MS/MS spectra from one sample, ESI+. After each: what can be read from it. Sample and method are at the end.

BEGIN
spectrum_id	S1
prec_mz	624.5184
589.4799 (10) C37H65O5+ (loss of H2O + NH3)
561.4506 (30) C35H61O5+ (loss of C2H9NO)
380.2265 (11)
211.0370 (9)
177.1118 (25)
133.0857 (42)
95.0850 (9) C7H11+
90.0630 (11)
89.0595 (100)
85.1010 (16) C6H13+
END
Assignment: Ion C37H70NO6+, likely [M+NH4]+ of C37H66O6; structure open. The spectrum may be mixed. It comes off at 4.2 min. Collision energy 35.

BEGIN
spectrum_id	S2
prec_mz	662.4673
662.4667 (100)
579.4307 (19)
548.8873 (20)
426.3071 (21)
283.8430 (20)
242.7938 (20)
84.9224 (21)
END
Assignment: Best ion formula, uncertain: C31H68NO13+. This scan alone may not settle the call. It comes off at 4.2 min. Collision energy 35.

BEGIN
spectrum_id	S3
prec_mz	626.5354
545.4558 (100) C35H61O4+ (loss of C2H11NO2)
405.4866 (38)
290.3443 (34)
283.2625 (61) C18H35O2+
249.7988 (35)
133.0856 (36)
97.9479 (33)
89.0596 (84)
80.9410 (35)
END
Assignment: Best ion formula, uncertain: C37H72NO6+. It comes off at 4.2 min. Collision energy 35.

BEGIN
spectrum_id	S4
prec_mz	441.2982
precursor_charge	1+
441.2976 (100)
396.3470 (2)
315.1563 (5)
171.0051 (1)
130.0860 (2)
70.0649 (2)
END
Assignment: Fragments with one fitting formula: 130.0860 C6H12NO2+, 70.0649 C4H8N+. Commonly read as 70.0649 (proline immonium), though other structures fit. It comes off at 4.2 min. Collision energy 35.

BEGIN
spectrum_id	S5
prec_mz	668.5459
633.5078 (31) C39H69O6+ (loss of H2O + NH3)
615.4975 (48) C39H67O5+ (loss of 2 H2O + NH3)
493.3884 (37) C30H53O5+ (loss of C9H21NO2)
351.2530 (22) C21H35O4+
339.2891 (46) C21H39O3+
177.1120 (24)
133.0857 (58)
117.0907 (19) C6H13O2+
89.0595 (100)
87.0439 (23) C4H7O2+
END
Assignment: Best ion formula, uncertain: C39H74NO7+. The spectrum may be mixed. It comes off at 4.2 min. Collision energy 35.

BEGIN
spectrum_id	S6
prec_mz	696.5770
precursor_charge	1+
633.5059 (58) C39H69O6+ (loss of C2H9NO)
615.4968 (64) C39H67O5+ (loss of C2H11NO2)
391.8492 (35)
339.2898 (100) C21H39O3+
234.2393 (31)
232.9571 (31)
164.1586 (38)
89.0595 (88)
END
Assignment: Best ion formula, uncertain: C41H78NO7+. It comes off at 4.2 min. Collision energy 35.

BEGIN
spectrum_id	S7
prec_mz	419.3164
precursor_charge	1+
167.0336 (6) C8H7O4+
149.0231 (100) C8H5O3+
85.1010 (36) C6H13+
71.0853 (62) C5H11+
END
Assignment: Ion C26H43O4+, likely [M+H]+ of C26H42O4; structure open. Class: Benzene and substituted derivatives. It comes off at 4.2 min. Collision energy 35.
Structure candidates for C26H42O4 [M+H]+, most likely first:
  0.30 Diisononyl phthalate, CC(C)CCCCCCOC(=O)c1ccccc1C(=O)OCCCCCCC(C)C
  0.05 Bis(3,5,5-trimethylhexyl) phthalate, CC(CCOC(=O)c1ccccc1C(=O)OCCC(C)CC(C)(C)C)CC(C)(C)C
  0.03 bis(2,4-dimethylheptyl) benzene-1,2-dicarboxylate, CCCC(C)CC(C)COC(=O)c1ccccc1C(=O)OCC(C)CC(C)CCC
  0.62 other

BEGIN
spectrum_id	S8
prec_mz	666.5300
631.4941 (58) C39H67O6+ (loss of H2O + NH3)
613.4829 (50) C39H65O5+ (loss of 2 H2O + NH3)
572.3228 (26)
339.2897 (60) C21H39O3+
331.4030 (26)
161.1648 (24)
133.0858 (45)
89.0595 (100)
87.0440 (36) C4H7O2+
81.0697 (30) C6H9+
END
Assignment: Best ion formula, uncertain: C39H72NO7+. This scan alone may not settle the call. It comes off at 4.2 min. Collision energy 35.

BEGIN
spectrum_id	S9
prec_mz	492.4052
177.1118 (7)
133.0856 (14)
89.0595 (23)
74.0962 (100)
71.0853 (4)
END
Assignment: Fragments with one fitting formula: 133.0856 C6H13O3+, 89.0595 C4H9O2+, 74.0962 C4H12N+. Commonly read as 89.0595 (polyethylene glycol unit), though other structures fit. The spectrum may be mixed. It comes off at 4.2 min. Collision energy 35.

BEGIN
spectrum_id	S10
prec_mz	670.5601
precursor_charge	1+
617.5109 (100) C39H69O5+ (loss of 2 H2O + NH3)
607.4940 (34) C37H67O6+ (loss of C2H9NO)
560.7062 (30)
339.2893 (89) C21H39O3+
313.2738 (60) C19H37O3+
283.2634 (30) C18H35O2+
172.1987 (31)
164.0184 (30) C4H6NO6+
95.0851 (32) C7H11+
89.0597 (49)
END
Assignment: Composition C39H76NO7+; not identified further. This scan alone may not settle the call. It comes off at 4.2 min. Collision energy 35.

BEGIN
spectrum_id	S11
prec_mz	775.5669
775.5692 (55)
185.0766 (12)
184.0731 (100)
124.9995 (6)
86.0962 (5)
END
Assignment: Ion C42H81NO9P+, likely [M+H]+ of C42H80NO9P; structure open. Class: Glycerophospholipids. The selected precursor is its M+1 isotope peak. It comes off at 4.2 min. Collision energy 35.

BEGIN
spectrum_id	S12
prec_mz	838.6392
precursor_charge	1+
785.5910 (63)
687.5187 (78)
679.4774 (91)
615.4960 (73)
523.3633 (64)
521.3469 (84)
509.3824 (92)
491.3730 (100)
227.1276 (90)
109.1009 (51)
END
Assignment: Fragments with one fitting formula: 109.1009 C8H13+. It comes off at 4.2 min. Collision energy 35.

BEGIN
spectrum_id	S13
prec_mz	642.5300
589.4825 (100) C37H65O5+ (loss of 2 H2O + NH3)
507.4033 (68)
467.3720 (61) C28H51O5+ (loss of C9H21NO2)
313.2738 (76) C19H37O3+
241.2154 (33) C15H29O2+
133.0858 (48)
109.1006 (30) C8H13+
95.0855 (31) C7H11+
89.0595 (67)
81.0697 (30) C6H9+
END
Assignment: Best ion formula, uncertain: C37H72NO7+. It comes off at 4.2 min. Collision energy 35.

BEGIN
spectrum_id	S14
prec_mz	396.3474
396.3445 (15) C24H46NO3+ (precursor)
257.8578 (10)
130.0860 (100) C6H12NO2+
103.9017 (9)
89.0595 (11)
79.9436 (9)
70.0649 (48) C4H8N+
END
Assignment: Best ion formula, uncertain: C24H46NO3+. It comes off at 4.2 min. Collision energy 35.

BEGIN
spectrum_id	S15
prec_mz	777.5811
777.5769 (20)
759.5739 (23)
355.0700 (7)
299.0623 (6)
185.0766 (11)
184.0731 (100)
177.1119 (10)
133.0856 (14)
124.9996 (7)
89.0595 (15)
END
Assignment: Fragments with one fitting formula: 133.0856 C6H13O3+, 89.0595 C4H9O2+. The spectrum may be mixed. It comes off at 4.2 min. Collision energy 35.

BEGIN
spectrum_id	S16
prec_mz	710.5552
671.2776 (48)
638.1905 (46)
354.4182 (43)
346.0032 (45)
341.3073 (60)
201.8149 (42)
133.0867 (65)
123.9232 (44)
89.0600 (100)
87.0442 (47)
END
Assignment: Best ion formula, uncertain: C41H76NO8+. Some main peaks are unassigned, so the spectrum may be mixed. It comes off at 4.2 min. Collision energy 35.

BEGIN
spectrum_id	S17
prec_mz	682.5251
647.4855 (17) C39H67O7+ (loss of H2O + NH3)
493.3883 (34) C30H53O5+ (loss of C9H19NO3)
383.2431 (20) C21H35O6+
339.2893 (19) C21H39O3+
177.1118 (40)
133.0856 (71)
109.1011 (16) C8H13+
89.0595 (100)
87.0438 (40) C4H7O2+
85.1009 (20) C6H13+
END
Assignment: Best ion formula, uncertain: C39H72NO8+. The spectrum may be mixed. It comes off at 4.2 min. Collision energy 35.

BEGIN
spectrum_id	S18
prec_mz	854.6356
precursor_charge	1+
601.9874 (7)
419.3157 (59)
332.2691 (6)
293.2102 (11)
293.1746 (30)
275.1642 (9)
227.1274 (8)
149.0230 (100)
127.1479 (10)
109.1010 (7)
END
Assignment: Fragments with one fitting formula: 127.1479 C9H19+, 109.1010 C8H13+. It comes off at 4.2 min. Collision energy 35.

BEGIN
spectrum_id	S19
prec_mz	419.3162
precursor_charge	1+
167.0335 (6) C8H7O4+
149.0231 (100) C8H5O3+
85.1010 (47) C6H13+
71.0853 (75) C5H11+
END
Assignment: Ion C26H43O4+, likely [M+H]+ of C26H42O4; structure open. Class: Benzene and substituted derivatives. It comes off at 4.3 min. Collision energy 35.
Structure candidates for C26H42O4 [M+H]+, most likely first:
  0.30 Diisononyl phthalate, CC(C)CCCCCCOC(=O)c1ccccc1C(=O)OCCCCCCC(C)C
  0.05 Bis(3,5,5-trimethylhexyl) phthalate, CC(CCOC(=O)c1ccccc1C(=O)OCCC(C)CC(C)(C)C)CC(C)(C)C
  0.03 bis(2,4-dimethylheptyl) benzene-1,2-dicarboxylate, CCCC(C)CC(C)COC(=O)c1ccccc1C(=O)OCC(C)CC(C)CCC
  0.62 other

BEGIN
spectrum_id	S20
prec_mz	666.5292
631.4930 (100) C39H67O6+ (loss of H2O + NH3)
472.3948 (24)
461.7018 (27)
339.2900 (38) C24H37N+•
293.2104 (53) C18H29O3+
225.2186 (26)
177.1117 (34)
133.0859 (60)
89.0595 (76)
87.0436 (38) C4H7O2+
END
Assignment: Best ion formula, uncertain: C39H72NO7+. This scan alone may not settle the call. It comes off at 4.3 min. Collision energy 35.

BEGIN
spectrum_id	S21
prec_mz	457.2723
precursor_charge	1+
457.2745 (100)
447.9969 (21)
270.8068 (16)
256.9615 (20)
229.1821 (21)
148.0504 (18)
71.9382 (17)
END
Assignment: Best ion formula, uncertain: C26H42KO4+. This ion alone may not settle the call. It comes off at 4.3 min. Collision energy 35.

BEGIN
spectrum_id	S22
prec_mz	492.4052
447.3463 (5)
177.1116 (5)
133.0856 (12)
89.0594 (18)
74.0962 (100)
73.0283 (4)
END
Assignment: Fragments with one fitting formula: 133.0856 C6H13O3+, 89.0594 C4H9O2+, 74.0962 C4H12N+. Commonly read as 89.0594 (polyethylene glycol unit), though other structures fit. It comes off at 4.3 min. Collision energy 35.

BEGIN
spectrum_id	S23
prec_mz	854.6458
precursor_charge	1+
523.3620 (7) C30H51O7+
509.3851 (7)
419.3158 (66) C26H43O4+
293.2115 (11) C18H29O3+
293.1745 (24) C17H25O4+
275.1642 (12) C17H23O3+
227.1273 (7) C12H19O4+
149.0230 (100) C8H5O3+
127.1477 (18) C9H19+
109.1009 (6) C8H13+
END
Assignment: Best ion formula, uncertain: C52H88NO8+. This ion alone may not settle the call. It comes off at 4.3 min. Collision energy 35.

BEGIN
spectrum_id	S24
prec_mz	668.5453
633.5071 (32) C39H69O6+ (loss of H2O + NH3)
615.4969 (84) C39H67O5+ (loss of 2 H2O + NH3)
533.4199 (65)
493.3885 (54) C30H53O5+ (loss of C9H21NO2)
339.2891 (87) C21H39O3+
177.1118 (31)
133.0856 (61)
95.0852 (37) C7H11+
89.0594 (100)
81.0696 (33) C6H9+
END
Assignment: Ion C39H74NO7+, likely [M+NH4]+ of C39H70O7; structure open. This scan alone may not settle the call. The spectrum may be mixed. It comes off at 4.3 min. Collision energy 35.

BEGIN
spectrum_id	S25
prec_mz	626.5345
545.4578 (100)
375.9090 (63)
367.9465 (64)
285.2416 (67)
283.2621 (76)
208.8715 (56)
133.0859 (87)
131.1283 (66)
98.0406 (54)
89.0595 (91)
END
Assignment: Composition C37H72NO6+; not identified further. This scan alone may not settle the call. It comes off at 4.3 min. Collision energy 35.

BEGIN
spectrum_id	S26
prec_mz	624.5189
561.4507 (55) C35H61O5+ (loss of C2H9NO)
325.2380 (20) C22H31NO+•
311.2578 (20) C19H35O3+
299.2942 (44) C19H39O2+
177.1118 (30)
133.0856 (44)
117.0908 (30) C6H13O2+
89.0595 (100)
87.0438 (22) C4H7O2+
85.1009 (54) C6H13+
END
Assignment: Best ion formula, uncertain: C37H70NO6+. The spectrum may be mixed. It comes off at 4.3 min. Collision energy 35.

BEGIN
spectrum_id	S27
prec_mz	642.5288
607.4877 (25)
589.4818 (45) C37H65O5+ (loss of 2 H2O + NH3)
507.4034 (100)
467.3732 (62) C28H51O5+ (loss of C9H21NO2)
313.2733 (67) C19H37O3+
133.0855 (21)
109.1008 (25) C8H13+
95.0852 (28) C7H11+
89.0595 (34)
81.0696 (20) C6H9+
END
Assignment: Ion C37H72NO7+, likely [M+NH4]+ of C37H68O7; structure open. It comes off at 4.3 min. Collision energy 35.

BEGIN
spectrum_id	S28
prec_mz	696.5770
683.8628 (63)
637.4352 (68)
510.0846 (75)
431.2743 (54)
339.2900 (100) C21H39O3+
247.1687 (65) C16H23O2+
175.1314 (55)
166.8921 (58)
133.0858 (97)
95.0853 (64) C7H11+
END
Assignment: Best ion formula, uncertain: C41H78NO7+. It comes off at 4.3 min. Collision energy 35.

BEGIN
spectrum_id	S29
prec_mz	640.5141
605.4769 (89) C37H65O6+ (loss of H2O + NH3)
571.4717 (28)
505.3885 (84)
442.3002 (26)
367.2477 (30) C21H35O5+
313.2732 (52) C19H37O3+
311.2577 (52) C19H35O3+
293.2107 (100) C18H29O3+
89.0594 (23)
81.0695 (31) C6H9+
END
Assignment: Ion C37H70NO7+, likely [M+NH4]+ of C37H66O7; structure open. It comes off at 4.3 min. Collision energy 35.

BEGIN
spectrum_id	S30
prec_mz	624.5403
589.4811 (25)
561.4506 (56)
357.3366 (20)
311.2567 (35) C19H35O3+
299.2943 (59) C19H39O2+
241.2521 (45) C16H33O+
183.2103 (23) C13H27+
133.0856 (71)
89.0595 (100)
85.1009 (97) C6H13+
END
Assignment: Best ion formula, uncertain: C34H74NO8+. This scan alone may not settle the call. The spectrum may be mixed. It comes off at 4.3 min. Collision energy 35.
Structure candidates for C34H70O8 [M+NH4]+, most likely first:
  0.10 CCCCCCCCCCOCCOCCOCCOCCOCCOCCOCCOCCCCCCCCCC
  0.90 other

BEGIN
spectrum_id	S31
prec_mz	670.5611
650.5181 (36)
617.5123 (100) C39H69O5+ (loss of 2 H2O + NH3)
507.4031 (37)
467.3749 (55)
339.2892 (98) C21H39O3+
283.2628 (52) C18H35O2+
168.0691 (32)
133.0863 (35)
117.8616 (33)
107.0856 (33) C8H11+
END
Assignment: Best ion formula, uncertain: C39H76NO7+. It comes off at 4.3 min. Collision energy 35.

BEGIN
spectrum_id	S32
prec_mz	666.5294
631.4914 (79) C39H67O6+ (loss of H2O + NH3)
367.2483 (22) C21H35O5+
339.2894 (75) C21H39O3+
293.2108 (100) C18H29O3+
177.1117 (20)
133.0855 (27)
95.0853 (13) C7H11+
93.0698 (14) C7H9+
89.0595 (38)
87.0439 (21) C4H7O2+
END
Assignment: Ion C39H72NO7+, likely [M+NH4]+ of C39H68O7; structure open. This scan alone may not settle the call. It comes off at 4.3 min. Collision energy 35.

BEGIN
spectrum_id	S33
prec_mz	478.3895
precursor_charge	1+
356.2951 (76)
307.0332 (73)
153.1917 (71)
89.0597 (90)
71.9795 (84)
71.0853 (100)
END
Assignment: Best ion formula, uncertain: C29H52NO4+. This scan alone may not settle the call. It comes off at 4.3 min. Collision energy 35.

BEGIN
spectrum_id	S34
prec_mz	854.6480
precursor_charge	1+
841.4789 (4)
609.0557 (4)
419.3160 (56) C26H43O4+
293.1744 (14) C17H25O4+
275.1644 (11) C17H23O3+
149.0231 (100) C8H5O3+
127.1479 (11) C9H19+
END
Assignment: Best ion formula, uncertain: C52H88NO8+. This ion alone may not settle the call. It comes off at 4.3 min. Collision energy 35.

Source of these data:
Species: Homo sapiens
Mass spectrometer: Obitrap ID-X Tribrid
Sample: decomposition stage: Fresh; clinical group: deceased body donor; time: 2-10 days (fresh, pre-placement); method: reversed-phase C18, positive ESI, lipidomics; material: tibial bone
Title: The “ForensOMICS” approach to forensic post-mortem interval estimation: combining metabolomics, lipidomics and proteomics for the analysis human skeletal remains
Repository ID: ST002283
